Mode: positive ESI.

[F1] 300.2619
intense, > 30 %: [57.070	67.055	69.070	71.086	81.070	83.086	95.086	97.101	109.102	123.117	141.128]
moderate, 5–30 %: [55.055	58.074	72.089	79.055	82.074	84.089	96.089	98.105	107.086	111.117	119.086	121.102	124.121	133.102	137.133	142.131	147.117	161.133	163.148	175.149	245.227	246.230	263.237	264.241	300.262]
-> Ion C18H35O3+, likely [M+H]+ of C18H34O3; structure open. Likely class: Fatty Acyls. The selected precursor is its M+1 isotope peak.

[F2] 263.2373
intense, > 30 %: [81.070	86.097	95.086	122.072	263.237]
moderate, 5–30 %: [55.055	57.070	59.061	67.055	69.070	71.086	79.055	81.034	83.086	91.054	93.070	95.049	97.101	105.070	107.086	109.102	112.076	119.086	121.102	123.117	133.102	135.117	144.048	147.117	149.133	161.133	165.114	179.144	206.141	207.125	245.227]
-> Mass differences fit H2O to 245.227. Fragments with one fitting formula: 161.133 C12H17+, 149.133 C11H17+, 147.117 C11H15+, 135.117 C10H15+, 133.102 C10H13+, 123.117 C9H15+, 121.102 C9H13+, 119.086 C9H11+, 109.102 C8H13+, 107.086 C8H11+, 105.070 C8H9+, 97.101 C7H13+, 95.086 C7H11+, 95.049 C6H7O+, 93.070 C7H9+, 91.054 C7H7+, 83.086 C6H11+, 81.070 C6H9+, 81.034 C5H5O+, 79.055 C6H7+, 71.086 C5H11+, 69.070 C5H9+, 67.055 C5H7+, 59.061 C2H7N2+, 57.070 C4H9+, 55.055 C4H7+.

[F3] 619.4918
intense, > 30 %: [321.241 [C18H34NaO3+]]
moderate, 5–30 %: [322.244]
-> Ion C36H68NaO6+, likely [2M+Na]+ of C18H34O3; structure open. This ion alone may not settle the call.

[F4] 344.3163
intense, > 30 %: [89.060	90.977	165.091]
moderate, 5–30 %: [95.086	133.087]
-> Best ion formula, uncertain: C20H42NO3+.

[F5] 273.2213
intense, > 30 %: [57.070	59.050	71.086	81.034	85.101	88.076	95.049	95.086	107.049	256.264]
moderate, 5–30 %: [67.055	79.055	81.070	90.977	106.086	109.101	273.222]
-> Fragments with one fitting formula: 109.101 C8H13+, 107.049 C7H7O+, 95.086 C7H11+, 95.049 C6H7O+, 85.101 C6H13+, 81.070 C6H9+, 81.034 C5H5O+, 79.055 C6H7+, 71.086 C5H11+, 67.055 C5H7+, 59.050 C3H7O+, 57.070 C4H9+.

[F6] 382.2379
intense, > 30 %: [135.045 [C8H7O2+]	343.223	382.238 [C24H32NO3+ (precursor)]]
moderate, 5–30 %: [72.081 [C4H10N+]	84.081 [C5H10N+]	86.097 [C5H12N+]	98.060 [C5H8NO+]	131.050 [C9H7O+]	161.060 [C10H9O2+]	187.076 [C12H11O2+]	283.170 [C19H23O2+ (C5H9NO lost)]]
-> Ion C24H32NO3+, likely [M+H]+ of C24H31NO3; structure open.
Chance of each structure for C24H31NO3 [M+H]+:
0.44 O=C(C=CC=CCCCCCCC=Cc1ccc2c(c1)OCO2)N1CCCC1
0.06 CC(C)CNC(=O)C=CC=CC=CCCCCC=Cc1ccc2c(c1)OCO2 (in silico)
0.50 other

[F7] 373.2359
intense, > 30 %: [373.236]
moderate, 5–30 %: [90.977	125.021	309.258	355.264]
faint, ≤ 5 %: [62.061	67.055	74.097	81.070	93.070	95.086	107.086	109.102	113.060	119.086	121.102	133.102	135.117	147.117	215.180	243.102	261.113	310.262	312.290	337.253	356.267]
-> Fragments with one fitting formula: 147.117 C11H15+, 121.102 C9H13+, 119.086 C9H11+, 113.060 C6H9O2+, 109.102 C8H13+, 107.086 C8H11+, 95.086 C7H11+, 93.070 C7H9+, 81.070 C6H9+, 67.055 C5H7+, 62.061 C2H8NO+.

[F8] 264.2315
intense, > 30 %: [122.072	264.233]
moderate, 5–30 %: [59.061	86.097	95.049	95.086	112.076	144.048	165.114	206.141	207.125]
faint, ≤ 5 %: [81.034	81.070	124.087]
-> Fragments with one fitting formula: 112.076 C6H10NO+, 95.086 C7H11+, 95.049 C6H7O+, 86.097 C5H12N+, 81.070 C6H9+, 81.034 C5H5O+, 59.061 C2H7N2+.

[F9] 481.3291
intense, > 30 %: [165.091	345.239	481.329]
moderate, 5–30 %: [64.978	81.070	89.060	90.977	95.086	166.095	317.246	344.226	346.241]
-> Best ion formula, uncertain: C29H46NaO4+.

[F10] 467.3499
intense, > 30 %: [151.076 [C9H11O2+]	431.352	467.349 [C29H48NaO3+ (precursor)]]
moderate, 5–30 %: [69.070 [C5H9+]	152.079	191.107 [C12H15O2+]	357.279 [C24H37O2+]	432.355]
-> Ion C29H48NaO3+, likely [M+Na]+ of C29H48O3; structure open. This ion alone may not settle the call.

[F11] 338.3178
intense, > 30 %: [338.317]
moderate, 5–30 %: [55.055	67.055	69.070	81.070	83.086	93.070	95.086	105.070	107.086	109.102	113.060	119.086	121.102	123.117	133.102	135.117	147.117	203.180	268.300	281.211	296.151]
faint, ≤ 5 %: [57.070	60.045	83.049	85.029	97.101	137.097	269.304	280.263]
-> Fragments with one fitting formula: 137.097 C9H13O+, 135.117 C10H15+, 133.102 C10H13+, 123.117 C9H15+, 121.102 C9H13+, 119.086 C9H11+, 113.060 C6H9O2+, 109.102 C8H13+, 107.086 C8H11+, 105.070 C8H9+, 97.101 C7H13+, 95.086 C7H11+, 93.070 C7H9+, 85.029 C4H5O2+, 83.086 C6H11+, 83.049 C5H7O+, 81.070 C6H9+, 69.070 C5H9+, 67.055 C5H7+, 60.045 C2H6NO+, 57.070 C4H9+, 55.055 C4H7+. Tentative formulas, best first: C20H40N3O+ 0.09.

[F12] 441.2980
intense, > 30 %: [441.298 [C26H42NaO4+ (precursor)]]
moderate, 5–30 %: [90.977	165.091 [C10H13O2+]]
faint, ≤ 5 %: [81.070 [C6H9+]	85.029 [C4H5O2+]	95.086 [C7H11+]	109.102 [C8H13+]	121.102 [C9H13+]	158.964]
-> [M+Na]+ of C26H42O4; a weak lead is 11'-Carboxy-alpha-chromanol, Cc1c(C)c2c(c(C)c1O)CCC(C)(CCCC(C)CCCC(C)CCC(=O)O)O2 or something close to it.
Chance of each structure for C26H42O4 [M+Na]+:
0.53 11'-Carboxy-alpha-chromanol, Cc1c(C)c2c(c(C)c1O)CCC(C)(CCCC(C)CCCC(C)CCC(=O)O)O2
0.47 other

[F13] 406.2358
intense, > 30 %: [406.236 [C24H33NNaO3+ (precursor)]]
moderate, 5–30 %: [107.049 [C7H7O+]]
faint, ≤ 5 %: [168.102 [C9H14NO2+]	361.259]
-> [M+Na]+ of C24H33NO3; a weak lead is guineensine, CC(C)CNC(=O)C=CC=CCCCCCCC=Cc1ccc2c(c1)OCO2 or something close to it. Likely class: Benzodioxoles. This ion alone may not settle the call.

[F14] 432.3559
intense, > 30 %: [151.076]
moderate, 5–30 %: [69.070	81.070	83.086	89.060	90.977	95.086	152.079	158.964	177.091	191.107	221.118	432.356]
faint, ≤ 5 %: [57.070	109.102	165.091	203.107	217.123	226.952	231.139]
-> Ion formula C28H47O3+; adduct and structure open. The selected precursor is its M+1 isotope peak.

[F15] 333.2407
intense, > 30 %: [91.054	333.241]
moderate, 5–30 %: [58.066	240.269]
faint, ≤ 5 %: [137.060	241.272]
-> Fragments with one fitting formula: 91.054 C7H7+, 58.066 C3H8N+.

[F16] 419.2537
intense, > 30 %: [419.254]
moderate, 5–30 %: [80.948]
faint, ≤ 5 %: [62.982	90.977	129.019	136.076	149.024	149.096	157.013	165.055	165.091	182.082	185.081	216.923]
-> Fragments with one fitting formula: 157.013 C6H5O5+, 149.096 C10H13O+, 136.076 C8H10NO+, 129.019 C5H5O4+.
